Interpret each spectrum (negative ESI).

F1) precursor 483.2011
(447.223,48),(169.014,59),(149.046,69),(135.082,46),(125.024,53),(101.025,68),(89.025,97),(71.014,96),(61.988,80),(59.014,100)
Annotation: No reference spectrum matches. Formula: undetermined. Small ions: 149.046 C5H9O5-, 135.082 C9H11O-, 125.024 C6H5O3-, 101.025 C4H5O3-, 89.025 C3H5O3-, 71.014 C3H3O2-, 59.014 C2H3O2-. Collision energy 27.5.

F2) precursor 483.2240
(483.224,59) [C24H35O10- (precursor)],(387.166,100) [C18H27O9- (C6H8O lost)],(207.103,17) [C12H15O3-],(175.040,8) [C10H7O3-],(160.017,9),(113.061,15) [C6H9O2-],(101.025,10) [C4H5O3-],(89.025,13) [C3H5O3-],(71.014,18) [C3H3O2-],(59.014,77) [C2H3O2-]
Annotation: Likely formula C24H36O10 ([M-H]-, ion C24H35O10-). Collision energy 27.5.

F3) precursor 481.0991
(481.101,23) [C21H21O13- (precursor)],(438.112,9),(437.109,100) [C20H21O11- (CO2 lost)],(313.057,13) [C13H13O9- (C8H8O4 lost)],(169.014,56) [C7H5O5-],(151.004,11),(139.040,11) [C7H7O3-],(125.025,43) [C6H5O3-],(123.045,18) [C7H7O2-],(123.009,18)
Annotation: Tentatively O=C(O)Cc1cc(OC2OC(COC(=O)c3cc(O)c(O)c(O)c3)C(O)C(O)C2O)ccc1O or a related isomer (C21H22O13, [M-H]-). Collision energy 27.5.
Possible structures for C21H22O13 [M-H]- (probability): 0.13 O=C(O)Cc1cc(OC2OC(COC(=O)c3cc(O)c(O)c(O)c3)C(O)C(O)C2O)ccc1O; 0.87 other

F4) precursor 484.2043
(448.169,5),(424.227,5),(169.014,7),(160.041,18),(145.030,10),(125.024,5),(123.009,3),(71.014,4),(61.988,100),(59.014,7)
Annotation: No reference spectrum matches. Formula: undetermined. Small ions: 169.014 C7H5O5-, 125.024 C6H5O3-, 59.014 C2H3O2-. Collision energy 27.5.

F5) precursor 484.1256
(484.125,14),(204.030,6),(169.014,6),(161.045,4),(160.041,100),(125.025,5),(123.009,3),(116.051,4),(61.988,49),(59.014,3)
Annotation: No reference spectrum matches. Ranked ion formulas (unconfirmed): C24H22NO10- 0.87. Assuming C24H22NO10-: peaks explained: 204.030 C10H6NO4-, 169.014 C7H5O5-, 160.041 C9H6NO2-, 125.025 C6H5O3-, 116.051 C8H6N-. Collision energy 27.5.

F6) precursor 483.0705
(307.177,32),(285.041,100) [C15H9O6- (C6H11ClO5 lost)],(169.014,22) [C7H5O5-],(151.004,14),(133.029,10) [C8H5O2-],(125.025,18) [C6H5O3-],(123.009,12),(89.025,56) [C3H5O3-],(71.014,14) [C3H3O2-],(59.014,16) [C2H3O2-]
Annotation: Ion formula probably C21H20ClO11-. Collision energy 27.5.
Possible structures for C21H20O11 [M+Cl]- (probability): 0.26 Luteolin-7-glucoside, O=c1cc(-c2ccc(O)c(O)c2)oc2cc(OC3OC(CO)C(O)C(O)C3O)cc(O)c12; 0.74 other

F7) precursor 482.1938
(450.167,100) [C24H24N3O6- (CH4O lost)],(422.088,44),(359.125,31) [C18H19N2O6- (C7H9NO lost)],(328.106,67) [C17H16N2O5-•],(315.135,27) [C17H19N2O4- (C8H9NO3 lost)],(284.117,46) [C16H16N2O3-•],(283.109,46) [C16H15N2O3- (C9H13NO4 lost)],(175.040,42) [C10H7O3-],(160.017,34),(82.030,51) [C4H4NO-]
Annotation: Ion formula probably C25H28N3O7-. Collision energy 27.5.

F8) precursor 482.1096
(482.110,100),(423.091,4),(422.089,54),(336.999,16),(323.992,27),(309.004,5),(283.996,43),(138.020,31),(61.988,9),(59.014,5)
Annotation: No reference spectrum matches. Formula: undetermined. Mass differences fit C2H4O2 to 422.089. Small ions: 59.014 C2H3O2-. Collision energy 27.5.

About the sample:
Source given for the study: Punica granatum
Acquired on: Q Exactive
Dataset: Reference metabolome of Punica granatum, several tissues, redundant spectra removed
